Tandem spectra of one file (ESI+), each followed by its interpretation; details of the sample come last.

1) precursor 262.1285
{"mz": [262.129, 244.155, 244.118, 244.093, 230.103, 216.124, 212.092, 200.067, 198.113, 185.081, 182.056, 172.097, 168.066, 158.082, 134.082, 132.066, 116.071, 113.035, 104.107, 104.071, 98.060, 86.060], "intensity": [312, 384, 687, 453, 1000, 92, 110, 183, 86, 97, 210, 96, 81, 142, 123, 109, 106, 359, 266, 312, 117, 153], "label": ["C11H20NO6+ precursor", "", "C11H18NO5+ loss of H2O", "", "C10H16NO5+ loss of CH4O", "C10H18NO4+ loss of CH2O2", "C10H14NO4+ loss of CH6O2", "C9H12O5+•", "C10H16NO3+ loss of CH2O2 + H2O", "C9H13O4+ loss of C2H7NO2", "", "C8H14NO3+ loss of C3H6O3", "C8H10NO3+ loss of C3H10O3", "C7H12NO3+", "C5H12NO3+", "C5H10NO3+", "C5H10NO2+", "", "C5H14NO+", "C4H10NO2+", "C5H8NO+", "C4H8NO+"]}
ID: Ion formula probably C11H20NO6+. A better scan would help confirm this. tR 29 s.
Chance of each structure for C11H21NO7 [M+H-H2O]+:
  N-(1-Deoxy-1-fructosyl)valine, CC(C)C(NCC1(O)OC(CO)C(O)C1O)C(=O)O (13%)
  CC(C)C(NCC(=O)C(O)C(O)C(O)CO)C(=O)O (8%)
  N-(1-deoxy-fructopyranos-1-yl)-valine betaine, CC(C)C(NCC1(O)OCC(O)C(O)C1O)C(=O)O (4%)
  other (75%)

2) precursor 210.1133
{"mz": [210.113, 192.138, 192.102, 182.081, 166.086, 164.107, 146.097, 138.091, 129.070, 120.081, 119.073, 105.070], "intensity": [306, 72, 45, 26, 68, 1000, 46, 34, 20, 31, 22, 27], "label": ["C11H16NO3+ precursor", "", "C11H14NO2+ loss of H2O", "", "C9H12NO2+ loss of C2H4O", "C10H14NO+ loss of CH2O2", "C10H12N+ loss of CH2O2 + H2O", "", "", "", "", ""]}
ID: Tentatively 2-(2-hydroxyethylamino)-3-phenylpropanoic acid, O=C(O)C(Cc1ccccc1)NCCO (C11H15NO3, [M+H]+). tR 32 s.
Chance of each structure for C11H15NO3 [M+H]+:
  2-(2-hydroxyethylamino)-3-phenylpropanoic acid, O=C(O)C(Cc1ccccc1)NCCO (68%)
  other (32%)

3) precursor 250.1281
{"mz": [250.131, 232.160, 232.137, 232.122, 214.148, 214.112, 204.143, 190.126, 144.066, 134.081, 132.066, 129.055, 122.081, 116.071, 111.080, 111.044, 104.071, 101.060, 87.044, 86.060, 83.049], "intensity": [50, 153, 85, 56, 25, 30, 27, 32, 32, 197, 22, 81, 201, 62, 31, 87, 1000, 120, 45, 193, 27], "label": ["C10H20NO6+ precursor", "", "", "", "", "", "", "", "", "C5H12NO3+", "", "C6H9O3+", "C4H12NO3+", "C5H10NO2+", "", "C6H7O2+", "C4H10NO2+", "C5H9O2+", "C4H7O2+", "C4H8NO+", ""]}
ID: Ion formula probably C10H20NO6+. This ion alone may not settle the call. tR 28 s.

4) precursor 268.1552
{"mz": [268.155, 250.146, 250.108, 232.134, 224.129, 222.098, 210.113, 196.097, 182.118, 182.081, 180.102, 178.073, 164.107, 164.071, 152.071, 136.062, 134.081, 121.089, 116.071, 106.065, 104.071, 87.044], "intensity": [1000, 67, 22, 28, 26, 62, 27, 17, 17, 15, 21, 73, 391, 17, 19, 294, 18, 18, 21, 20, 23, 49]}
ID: C14H22NO4+; most likely C14H21NO4 as [M+H]+. No structure assigned. tR 30 s.

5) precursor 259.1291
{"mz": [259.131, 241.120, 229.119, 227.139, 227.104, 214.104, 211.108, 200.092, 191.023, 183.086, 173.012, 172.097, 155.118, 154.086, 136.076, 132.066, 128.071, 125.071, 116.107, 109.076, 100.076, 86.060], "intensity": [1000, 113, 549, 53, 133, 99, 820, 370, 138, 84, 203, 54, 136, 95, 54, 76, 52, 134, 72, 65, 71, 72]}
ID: Losses from the precursor: H2O to 241.120, CH2O to 229.119, CH4O to 227.104. Candidate ion formulas, none certain: C11H19N2O5+ (score 0.87, explains 76%). The first would be C11H18N2O5 as [M+H]+. Under C11H19N2O5+: main product ions: 229.119 C10H17N2O4+, 227.104 C10H15N2O4+, 211.108 C10H15N2O3+, 200.092 C9H14NO4+, 172.097 C8H14NO3+, 155.118 C8H15N2O+, 154.086 C8H12NO2+, 136.076 C8H10NO+, 132.066 C5H10NO3+, 128.071 C6H10NO2+, 125.071 C6H9N2O+, 116.107 C6H14NO+, 109.076 C6H9N2+, 100.076 C5H10NO+, 86.060 C4H8NO+. tR 29 s.

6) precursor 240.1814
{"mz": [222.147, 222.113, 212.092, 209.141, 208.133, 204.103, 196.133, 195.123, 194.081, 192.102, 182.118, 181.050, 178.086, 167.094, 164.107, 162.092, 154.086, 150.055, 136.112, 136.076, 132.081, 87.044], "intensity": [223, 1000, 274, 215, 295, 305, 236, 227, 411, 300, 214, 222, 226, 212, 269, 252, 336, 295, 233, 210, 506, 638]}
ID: The ion is C10H26NO5+. A better scan would help confirm this. tR 32 s.

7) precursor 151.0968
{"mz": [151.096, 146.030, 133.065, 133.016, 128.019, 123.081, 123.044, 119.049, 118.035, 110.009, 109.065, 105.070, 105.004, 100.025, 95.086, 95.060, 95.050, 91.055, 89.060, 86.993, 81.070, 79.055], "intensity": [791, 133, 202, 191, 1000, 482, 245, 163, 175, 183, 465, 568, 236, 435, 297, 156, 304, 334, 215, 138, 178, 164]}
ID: Fragments with one fitting formula: 95.060 C5H7N2+, 89.060 C4H9O2+. tR 29 s.

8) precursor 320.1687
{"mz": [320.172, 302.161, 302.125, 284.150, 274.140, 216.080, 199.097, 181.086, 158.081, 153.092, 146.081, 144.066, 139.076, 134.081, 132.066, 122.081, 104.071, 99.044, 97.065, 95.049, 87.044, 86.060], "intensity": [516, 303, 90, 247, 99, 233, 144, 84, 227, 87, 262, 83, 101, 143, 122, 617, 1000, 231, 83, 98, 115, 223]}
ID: Fragments with one fitting formula: 153.092 C9H13O2+, 146.081 C6H12NO3+, 144.066 C6H10NO3+, 139.076 C8H11O2+, 134.081 C5H12NO3+, 122.081 C4H12NO3+, 104.071 C4H10NO2+, 99.044 C5H7O2+, 97.065 C6H9O+, 95.049 C6H7O+, 87.044 C4H7O2+, 86.060 C4H8NO+. tR 30 s.

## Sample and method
Organism listed for the study: Homo sapiens
Mass spectrometer: Q Exactive
Material: surface swab
Extract: ethanol
Setting: house
Study: Homechem LCMS data
Keywords: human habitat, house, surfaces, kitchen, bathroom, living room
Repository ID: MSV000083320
